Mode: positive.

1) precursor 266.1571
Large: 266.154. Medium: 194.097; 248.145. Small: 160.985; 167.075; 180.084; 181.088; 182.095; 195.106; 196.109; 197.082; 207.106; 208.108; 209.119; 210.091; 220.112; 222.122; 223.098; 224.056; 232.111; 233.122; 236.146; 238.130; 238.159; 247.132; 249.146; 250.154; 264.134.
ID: Tentative composition C18H20NO+. Eluted at 208 s.
Peak assignments: 182.095 = C13H12N+ (loss of C5H8O); 194.097 = C14H12N+ (loss of C4H8O); 210.091 = C14H12NO+ (loss of C4H8); 220.112 = C16H14N+ (loss of C2H6O); 232.111 = C17H14N+ (loss of CH6O); 236.146 = C17H18N+ (loss of CH2O); 238.159 = C17H20N+ (loss of CO); 248.145 = C18H18N+ (loss of H2O); 266.154 = C18H20NO+ precursor

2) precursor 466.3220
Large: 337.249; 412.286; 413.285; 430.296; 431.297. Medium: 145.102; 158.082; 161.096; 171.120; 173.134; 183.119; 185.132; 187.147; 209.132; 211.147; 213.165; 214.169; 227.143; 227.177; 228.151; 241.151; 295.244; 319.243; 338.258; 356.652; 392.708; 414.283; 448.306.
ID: [M+H]+ of C26H43NO6, probably glycocholic acid, CC(CCC(=O)NCC(=O)O)C1CCC2C3C(O)CC4CC(O)CCC4(C)C3CC(O)C12C. Eluted at 221 s.
Peak assignments: 145.102 = C11H13+; 158.082 = C7H12NO3+ (*C(C)CCC(=O)NCC(=O)O); 161.096 = C11H13O+; 173.134 = C13H17+; 183.119 = C14H15+; 185.132 = C14H17+; 187.147 = C14H19+; 209.132 = C16H17+; 211.147 = C16H19+; 213.165 = C16H21+; 227.143 = C16H19O+; 227.177 = C17H23+; 319.243 = C24H31+ (loss of C2H13NO6); 337.249 = C24H33O+ (loss of C2H11NO5); 338.258 = C16H36NO6+ (loss of C10H8); 412.286 = C26H38NO3+ (loss of 3 H2O); 414.283 = C22H40NO6+ (loss of C4H4); 430.296 = C26H40NO4+ (loss of 2 H2O); 448.306 = C26H42NO5+ (loss of H2O)
Structure candidates for C26H43NO6 [M+H]+, most likely first: glycocholic acid, CC(CCC(=O)NCC(=O)O)C1CCC2C3C(O)CC4CC(O)CCC4(C)C3CC(O)C12C, p=0.86; other, p=0.14

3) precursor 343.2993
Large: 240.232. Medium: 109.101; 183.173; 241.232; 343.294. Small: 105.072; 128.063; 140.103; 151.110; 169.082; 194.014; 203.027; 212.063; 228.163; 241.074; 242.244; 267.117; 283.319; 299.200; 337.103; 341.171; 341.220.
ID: Tentative composition C19H39N2O3+. This scan alone may not settle the call. Eluted at 266 s.
Peak assignments: 109.101 = C8H13+; 151.110 = C10H15O+ (loss of C9H24N2O2); 183.173 = C12H23O+ (loss of C7H16N2O2); 240.232 = C15H30NO+ (loss of C4H9NO2); 343.294 = C19H39N2O3+ precursor

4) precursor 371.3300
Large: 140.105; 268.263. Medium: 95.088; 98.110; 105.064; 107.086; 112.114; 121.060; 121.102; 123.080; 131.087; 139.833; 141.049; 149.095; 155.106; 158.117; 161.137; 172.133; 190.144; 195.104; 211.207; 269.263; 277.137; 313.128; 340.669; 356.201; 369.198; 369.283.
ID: Tentative composition C21H43N2O3+. This scan alone may not settle the call. Eluted at 298 s.
Peak assignments: 105.064 = C3H9N2O2+; 107.086 = C8H11+; 112.114 = C7H14N+; 121.060 = C3H9N2O3+; 121.102 = C9H13+; 123.080 = C8H11O+; 131.087 = C10H11+; 140.105 = C8H14NO+; 149.095 = C10H13O+; 155.106 = C9H15O2+; 158.117 = C8H16NO2+; 172.133 = C9H18NO2+ (loss of C12H25NO); 190.144 = C9H20NO3+ (loss of C12H23N); 211.207 = C14H27O+ (loss of C7H16N2O2); 268.263 = C17H34NO+ (loss of C4H9NO2)

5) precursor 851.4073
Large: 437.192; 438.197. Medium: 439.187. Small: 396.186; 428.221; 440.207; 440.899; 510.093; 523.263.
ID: Tentative composition C48H60NaO12+. This scan alone may not settle the call. Eluted at 303 s.
Structure candidates for C24H30O6 [2M+Na]+, most likely first: Eplerenone, COC(=O)C1CC2=CC(=O)CCC2(C)C23OC2CC2(C)C(CCC24CCC(=O)O4)C13, p=0.30; other, p=0.70

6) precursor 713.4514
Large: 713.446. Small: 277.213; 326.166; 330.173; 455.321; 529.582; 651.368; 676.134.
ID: C36H66NaO12+; most likely C36H66O12 as [M+Na]+. No structure assigned. Another ion of the same compound would help confirm this. Eluted at 403 s.
Peak assignments: 455.321 = C22H47O9+; 713.446 = C36H66NaO12+ precursor

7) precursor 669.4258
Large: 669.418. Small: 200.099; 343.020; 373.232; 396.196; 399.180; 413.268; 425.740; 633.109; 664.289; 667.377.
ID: Tentative composition C34H62NaO11+. Another ion of the same compound would help confirm this. Eluted at 406 s.

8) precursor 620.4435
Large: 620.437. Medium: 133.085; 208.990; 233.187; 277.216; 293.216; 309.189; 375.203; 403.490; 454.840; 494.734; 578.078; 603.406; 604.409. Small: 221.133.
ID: Tentative composition C32H62NO10+. This scan alone may not settle the call. Eluted at 407 s.
Peak assignments: 133.085 = C6H13O3+; 221.133 = C17H17+; 277.216 = C18H29O2+; 309.189 = C14H29O7+; 375.203 = C18H31O8+; 603.406 = C32H59O10+ (loss of NH3); 604.409 = C31H58NO10+ (loss of CH4); 620.437 = C32H62NO10+ precursor

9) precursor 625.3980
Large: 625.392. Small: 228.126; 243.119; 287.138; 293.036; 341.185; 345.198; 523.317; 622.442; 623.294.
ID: Ion formula C32H58NaO10+; adduct and structure open. Another ion of the same compound would help confirm this. Eluted at 409 s.

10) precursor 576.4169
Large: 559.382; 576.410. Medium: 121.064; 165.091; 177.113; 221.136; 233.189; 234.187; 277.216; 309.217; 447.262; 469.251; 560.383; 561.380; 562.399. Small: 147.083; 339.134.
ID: Tentative composition C30H58NO9+. This scan alone may not settle the call. Eluted at 409 s.
Peak assignments: 121.064 = C8H9O+; 165.091 = C10H13O2+; 177.113 = C8H17O4+; 221.136 = C10H21O5+; 233.189 = C16H25O+; 234.187 = C15H24NO+; 277.216 = C18H29O2+; 447.262 = C22H39O9+ (loss of C8H19N); 559.382 = C30H55O9+ (loss of NH3); 562.399 = C29H56NO9+ (loss of CH2); 576.410 = C30H58NO9+ precursor

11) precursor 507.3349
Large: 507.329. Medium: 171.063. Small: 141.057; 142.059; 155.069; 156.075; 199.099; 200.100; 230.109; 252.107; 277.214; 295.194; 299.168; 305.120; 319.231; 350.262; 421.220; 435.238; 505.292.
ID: Tentative composition C29H47O7+. Eluted at 456 s.

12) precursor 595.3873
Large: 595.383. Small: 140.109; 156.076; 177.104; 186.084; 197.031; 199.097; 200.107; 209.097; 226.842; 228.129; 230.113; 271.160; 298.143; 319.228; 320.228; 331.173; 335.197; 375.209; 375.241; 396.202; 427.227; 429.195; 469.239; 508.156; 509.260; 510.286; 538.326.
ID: Tentative composition C31H56NaO9+. Another ion of the same compound would help confirm this. Eluted at 461 s.

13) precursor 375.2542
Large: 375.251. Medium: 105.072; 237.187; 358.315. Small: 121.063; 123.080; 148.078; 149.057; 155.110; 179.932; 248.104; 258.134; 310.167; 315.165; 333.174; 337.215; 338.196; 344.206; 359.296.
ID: Tentative composition C23H35O4+. This scan alone may not settle the call. Eluted at 489 s.

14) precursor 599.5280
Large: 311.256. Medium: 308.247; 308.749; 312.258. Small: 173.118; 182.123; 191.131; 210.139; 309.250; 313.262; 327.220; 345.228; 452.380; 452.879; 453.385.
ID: Tentative composition C34H72NaO6+. Eluted at 519 s.

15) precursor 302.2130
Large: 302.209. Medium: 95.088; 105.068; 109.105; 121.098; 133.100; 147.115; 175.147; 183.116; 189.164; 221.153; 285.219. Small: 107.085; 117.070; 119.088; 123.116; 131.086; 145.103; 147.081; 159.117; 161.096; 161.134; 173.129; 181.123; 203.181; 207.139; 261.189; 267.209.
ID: Tentative composition C19H28NO2+. This scan alone may not settle the call. Eluted at 532 s.
Peak assignments: 105.068 = C8H9+ (loss of C11H19NO2); 107.085 = C8H11+ (loss of C11H17NO2); 117.070 = C9H9+ (loss of C10H19NO2); 123.116 = C9H15+ (loss of C10H13NO2); 131.086 = C10H11+ (loss of C9H17NO2); 133.100 = C10H13+ (loss of C9H15NO2); 145.103 = C11H13+ (loss of C8H15NO2); 147.081 = C10H11O+ (loss of C9H17NO); 147.115 = C11H15+ (loss of C8H13NO2); 159.117 = C12H15+ (loss of C7H13NO2); 161.096 = C11H13O+ (loss of C8H15NO); 161.134 = C12H17+ (loss of C7H11NO2); 175.147 = C13H19+ (loss of C6H9NO2); 181.123 = C11H17O2+ (loss of C8H11N); 183.116 = C14H15+ (loss of C5H13NO2); 189.164 = C14H21+ (loss of C5H7NO2); 203.181 = C15H23+ (loss of C4H5NO2); 207.139 = C13H19O2+ (loss of C6H9N); 221.153 = C14H21O2+ (loss of C5H7N); 302.209 = C19H28NO2+ precursor

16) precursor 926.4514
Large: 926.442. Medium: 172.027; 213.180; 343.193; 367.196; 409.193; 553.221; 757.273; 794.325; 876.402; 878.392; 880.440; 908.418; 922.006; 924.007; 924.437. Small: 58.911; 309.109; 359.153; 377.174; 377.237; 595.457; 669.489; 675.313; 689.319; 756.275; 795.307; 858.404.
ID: Tentative composition C44H72N5O10S3+. This scan alone may not settle the call. Eluted at 556 s.
Peak assignments: 756.275 = C33H50N5O9S3+ (loss of C11H22O); 878.392 = C42H64N5O9S3+ (loss of C2H8O); 880.440 = C43H70N5O8S3+ (loss of CH2O2)

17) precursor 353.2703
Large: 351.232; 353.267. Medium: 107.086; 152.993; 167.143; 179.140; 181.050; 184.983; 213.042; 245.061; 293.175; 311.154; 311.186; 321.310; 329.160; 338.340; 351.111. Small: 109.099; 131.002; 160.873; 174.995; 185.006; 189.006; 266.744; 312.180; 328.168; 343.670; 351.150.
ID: Tentative composition C19H38NaO4+. Another ion of the same compound would help confirm this. Eluted at 559 s.

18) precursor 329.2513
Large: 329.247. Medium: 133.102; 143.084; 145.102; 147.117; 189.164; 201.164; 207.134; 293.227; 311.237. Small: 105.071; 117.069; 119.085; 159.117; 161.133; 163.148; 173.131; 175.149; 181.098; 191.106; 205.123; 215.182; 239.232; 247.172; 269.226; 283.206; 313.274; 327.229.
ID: Tentative composition C22H33O2+. Eluted at 563 s.
Peak assignments: 105.071 = C8H9+; 117.069 = C9H9+; 119.085 = C9H11+; 133.102 = C10H13+ (loss of C12H20O2); 143.084 = C11H11+ (loss of C11H22O2); 145.102 = C11H13+ (loss of C11H20O2); 147.117 = C11H15+ (loss of C11H18O2); 159.117 = C12H15+ (loss of C10H18O2); 161.133 = C12H17+ (loss of C10H16O2); 163.148 = C12H19+ (loss of C10H14O2); 173.131 = C13H17+ (loss of C9H16O2); 175.149 = C13H19+ (loss of C9H14O2); 189.164 = C14H21+ (loss of C8H12O2); 191.106 = C12H15O2+ (loss of C10H18); 201.164 = C15H21+ (loss of C7H12O2); 205.123 = C13H17O2+ (loss of C9H16); 215.182 = C16H23+ (loss of C6H10O2); 247.172 = C16H23O2+ (loss of C6H10); 269.226 = C20H29+ (loss of C2H4O2); 283.206 = C20H27O+ (loss of C2H6O); 293.227 = C22H29+ (loss of 2 H2O); 311.237 = C22H31O+ (loss of H2O); 329.247 = C22H33O2+ precursor

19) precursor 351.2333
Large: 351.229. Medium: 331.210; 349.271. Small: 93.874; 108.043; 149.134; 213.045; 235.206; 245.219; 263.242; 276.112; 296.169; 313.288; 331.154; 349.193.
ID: Tentative composition C22H32NaO2+. Another ion of the same compound would help confirm this. Eluted at 563 s.

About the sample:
Organism or sample type: Cyanobacteria
Instrument: maXis
Preparation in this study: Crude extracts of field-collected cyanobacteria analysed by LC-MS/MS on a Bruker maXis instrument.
Run details: material: field-collected marine cyanobacteria crude extract; method: maXis LC-MS/MS
Project: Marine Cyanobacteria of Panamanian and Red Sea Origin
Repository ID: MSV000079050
